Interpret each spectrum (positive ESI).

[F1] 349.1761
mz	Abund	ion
211.075	6
229.133	20	C14H17N2O+
257.128	100	C15H17N2O2+
258.132	11
259.143	7	C15H19N2O2+
271.096	9	C16H15O4+
285.124	14
303.132	82	C16H19N2O4+
304.134	7
313.107	6
-> Best ion formula, uncertain: C18H25N2O5+. (p = 0.72). It comes off at 239 s.

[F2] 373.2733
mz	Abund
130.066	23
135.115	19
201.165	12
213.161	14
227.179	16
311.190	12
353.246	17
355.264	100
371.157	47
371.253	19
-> The ion is C24H37O3+. It comes off at 235 s.

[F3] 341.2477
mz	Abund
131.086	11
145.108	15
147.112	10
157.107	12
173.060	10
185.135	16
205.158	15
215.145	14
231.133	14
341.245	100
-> The ion is C23H33O2+. This scan alone may not settle the call. It comes off at 256 s.

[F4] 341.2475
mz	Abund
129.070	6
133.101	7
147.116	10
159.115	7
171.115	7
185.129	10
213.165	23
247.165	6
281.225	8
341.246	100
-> The ion is C23H33O2+. It comes off at 257 s.

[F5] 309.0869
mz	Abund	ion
205.074	7
206.082	17
207.091	5	C14H11N2+
208.073	6
216.071	6
235.087	6	C15H11N2O+
263.081	58	C16H11N2O2+
264.082	17
281.092	18	C16H13N2O3+
309.085	100	precursor
-> Likely Flazin, O=C(O)c1cc2c([nH]c3ccccc32)c(-c2ccc(CO)o2)n1 (C17H12N2O4, [M+H]+). (p = 0.78). It comes off at 234 s.
Possible structures for C17H12N2O4 [M+H]+ (probability): Flazin, O=C(O)c1cc2c([nH]c3ccccc32)c(-c2ccc(CO)o2)n1: 0.78; something else: 0.22

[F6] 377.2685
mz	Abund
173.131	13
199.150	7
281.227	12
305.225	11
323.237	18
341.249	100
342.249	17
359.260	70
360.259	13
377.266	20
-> Ion C23H37O4+, likely [M+H]+ of C23H36O4; structure open. It comes off at 255 s.

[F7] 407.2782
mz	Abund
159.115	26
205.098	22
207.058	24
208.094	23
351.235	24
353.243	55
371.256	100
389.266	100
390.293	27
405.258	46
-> Ion C24H39O5+, likely [M+H]+ of C24H38O5; structure open. Some main peaks are unassigned, so the spectrum may be mixed. It comes off at 255 s.

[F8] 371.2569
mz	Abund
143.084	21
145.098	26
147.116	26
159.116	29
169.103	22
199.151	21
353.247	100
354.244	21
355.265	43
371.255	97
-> Precursor loses H2O to 353.247. Low-mass fragments fit 159.116 C12H15+. It comes off at 252 s.

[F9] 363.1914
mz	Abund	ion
148.077	11
150.054	39	C8H8NO2+
156.101	9	C8H14NO2+
169.104	8
238.107	100	C12H16NO4+
239.111	13
287.209	8
288.220	8
327.215	8
361.233	17
-> Ion C19H27N2O5+, likely [M+H]+ of C19H26N2O5; structure open. (p = 0.73). It comes off at 241 s.

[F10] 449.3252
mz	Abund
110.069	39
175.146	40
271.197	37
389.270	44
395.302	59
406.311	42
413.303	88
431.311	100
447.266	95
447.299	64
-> Best ion formula, uncertain: C27H45O5+. Some main peaks are unassigned, so the spectrum may be mixed. It comes off at 255 s.

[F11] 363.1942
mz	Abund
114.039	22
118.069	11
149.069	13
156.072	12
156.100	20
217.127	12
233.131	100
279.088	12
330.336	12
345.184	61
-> Precursor loses H2O to 345.184. Candidate ion formulas, none certain: C16H31N2O5S+, score 0.26. It comes off at 234 s.

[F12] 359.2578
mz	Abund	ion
131.086	6	C10H11+
145.101	7	C11H13+
159.117	8	C12H15+
173.131	6	C13H17+
281.226	10	C21H29+
299.201	7	C20H27O2+
323.234	6
341.247	100	C23H33O2+
342.251	20
359.257	52	precursor
-> The ion is C23H35O3+. (p = 1.00). It comes off at 257 s.
Possible structures for C23H38O5 [M+H-2H2O]+ (probability): Norcholic acid, CC(CC(=O)O)C1CCC2C3C(O)CC4CC(O)CCC4(C)C3CC(O)C12C: 0.20; something else: 0.80

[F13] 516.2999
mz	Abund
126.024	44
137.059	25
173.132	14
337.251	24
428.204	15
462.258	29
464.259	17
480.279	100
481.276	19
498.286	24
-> The ion is C26H46NO7S+. It comes off at 235 s.

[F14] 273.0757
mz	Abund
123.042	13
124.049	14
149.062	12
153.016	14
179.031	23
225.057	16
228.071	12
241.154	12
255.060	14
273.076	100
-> Best ion formula, uncertain: C15H13O5+. Some main peaks are unassigned, so the spectrum may be mixed. It comes off at 247 s.

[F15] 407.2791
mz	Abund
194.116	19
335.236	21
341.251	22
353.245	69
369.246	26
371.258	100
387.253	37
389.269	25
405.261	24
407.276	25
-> The ion is C24H39O5+. It comes off at 251 s.

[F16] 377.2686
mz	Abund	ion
183.120	7
185.132	11	C14H17+
187.147	7	C14H19+
281.225	10	C21H29+
323.241	7
341.246	100	C23H33O2+
342.250	19
359.258	38	C23H35O3+
360.258	11
377.271	14	precursor
-> Ion C23H37O4+, likely [M+H]+ of C23H36O4; structure open. This scan alone may not settle the call. (p = 0.73). It comes off at 256 s.

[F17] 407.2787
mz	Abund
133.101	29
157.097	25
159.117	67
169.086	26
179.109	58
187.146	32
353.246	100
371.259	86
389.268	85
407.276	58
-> Precursor loses H2O to 389.268, 3 H2O to 353.246. Candidate ion formulas, none certain: C24H39O5+, score 0.87. Under C24H39O5+: peaks explained: 389.268 C24H37O4+, 371.259 C24H35O3+, 353.246 C24H33O2+, 169.086 C9H13O3+, 159.117 C12H15+, 133.101 C10H13+. It comes off at 243 s.

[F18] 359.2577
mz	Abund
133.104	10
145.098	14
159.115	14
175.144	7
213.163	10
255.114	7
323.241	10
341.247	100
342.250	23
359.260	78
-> Precursor loses H2O to 341.247. Candidate ion formulas, none certain: C23H35O3+, score 0.57. Under C23H35O3+: main product ions: 341.247 C23H33O2+, 213.163 C16H21+. It comes off at 256 s.

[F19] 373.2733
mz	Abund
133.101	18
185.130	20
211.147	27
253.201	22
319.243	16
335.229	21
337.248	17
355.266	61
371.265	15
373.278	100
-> Low-mass fragments fit 133.101 C10H13+. It comes off at 260 s.

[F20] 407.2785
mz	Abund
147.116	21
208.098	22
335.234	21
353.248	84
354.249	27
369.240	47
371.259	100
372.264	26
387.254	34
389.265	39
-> Ion C24H39O5+, likely [M+H]+ of C24H38O5; structure open. It comes off at 252 s.

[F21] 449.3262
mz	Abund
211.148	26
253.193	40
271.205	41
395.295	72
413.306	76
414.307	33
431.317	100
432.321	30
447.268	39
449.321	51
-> Precursor loses 2 H2O to 413.306, 3 H2O to 395.295. It comes off at 253 s.

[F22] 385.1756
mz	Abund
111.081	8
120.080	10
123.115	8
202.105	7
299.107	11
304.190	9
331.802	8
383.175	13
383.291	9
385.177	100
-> Best ion formula, uncertain: C21H25N2O5+. It comes off at 233 s.

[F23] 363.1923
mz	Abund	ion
148.076	4	C9H10NO+
150.055	15	C8H8NO2+
154.086	4	C8H12NO2+
164.069	21
165.074	6
182.082	4	C9H12NO3+
192.065	7	C10H10NO3+
238.107	100	C12H16NO4+
239.108	8
317.149	4	C17H21N2O4+
-> Best ion formula, uncertain: C19H27N2O5+. (p = 0.51). It comes off at 240 s.

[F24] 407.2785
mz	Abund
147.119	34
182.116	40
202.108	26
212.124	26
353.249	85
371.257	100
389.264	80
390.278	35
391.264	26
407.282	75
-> Precursor loses 2 H2O to 371.257. It comes off at 235 s.

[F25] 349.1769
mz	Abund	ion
191.111	13
195.116	15	C15H15+
255.113	16	C15H15N2O2+
257.128	93	C15H17N2O2+
259.143	22
285.123	24	C16H17N2O3+
303.133	100	C16H19N2O4+
304.136	17
330.116	14
347.194	22
-> Best ion formula, uncertain: C18H25N2O5+. This scan alone may not settle the call. (p = 0.67). It comes off at 236 s.

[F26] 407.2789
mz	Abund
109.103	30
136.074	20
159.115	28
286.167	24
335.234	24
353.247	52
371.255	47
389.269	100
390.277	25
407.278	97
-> Ion C24H39O5+, likely [M+H]+ of C24H38O5; structure open. It comes off at 244 s.

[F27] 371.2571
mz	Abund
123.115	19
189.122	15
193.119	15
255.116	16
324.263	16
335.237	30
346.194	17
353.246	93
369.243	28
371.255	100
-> The ion is C24H35O3+. May be an in-source fragment. Some main peaks are unassigned, so the spectrum may be mixed. It comes off at 253 s.

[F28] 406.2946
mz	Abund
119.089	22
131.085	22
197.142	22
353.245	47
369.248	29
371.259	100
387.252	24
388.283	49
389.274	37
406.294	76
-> The ion is C24H40NO4+. It comes off at 241 s.

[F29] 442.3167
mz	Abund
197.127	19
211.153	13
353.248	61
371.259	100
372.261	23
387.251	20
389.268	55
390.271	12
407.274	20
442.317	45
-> Best ion formula, uncertain: C24H44NO6+. It comes off at 251 s.

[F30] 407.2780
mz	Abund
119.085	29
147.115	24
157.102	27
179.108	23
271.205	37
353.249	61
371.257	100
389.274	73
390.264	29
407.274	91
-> Precursor loses 2 H2O to 371.257. Low-mass fragments fit 119.085 C9H11+. It comes off at 243 s.

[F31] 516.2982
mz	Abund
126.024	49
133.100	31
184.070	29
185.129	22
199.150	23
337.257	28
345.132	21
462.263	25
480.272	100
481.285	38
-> The ion is C26H46NO7S+. It comes off at 243 s.

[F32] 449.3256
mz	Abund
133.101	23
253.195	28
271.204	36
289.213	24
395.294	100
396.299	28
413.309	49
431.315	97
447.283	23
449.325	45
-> The ion is C27H45O5+. It comes off at 254 s.

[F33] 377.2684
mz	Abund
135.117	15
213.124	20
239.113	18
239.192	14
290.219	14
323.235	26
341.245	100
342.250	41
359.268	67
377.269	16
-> The ion is C23H37O4+. Some main peaks are unassigned, so the spectrum may be mixed. It comes off at 258 s.

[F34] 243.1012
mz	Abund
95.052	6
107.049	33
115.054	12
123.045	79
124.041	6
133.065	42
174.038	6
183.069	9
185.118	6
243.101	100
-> Low-mass fragments fit 115.054 C9H7+, 107.049 C7H7O+. It comes off at 261 s.

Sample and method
Organism: Mus musculus
Mass spectrometer: Bruker impact HD (Q-TOF)
Time: embryonic day 15.5
Data set: Maternal and fetal metabolites during MIA (mosue) E15.5
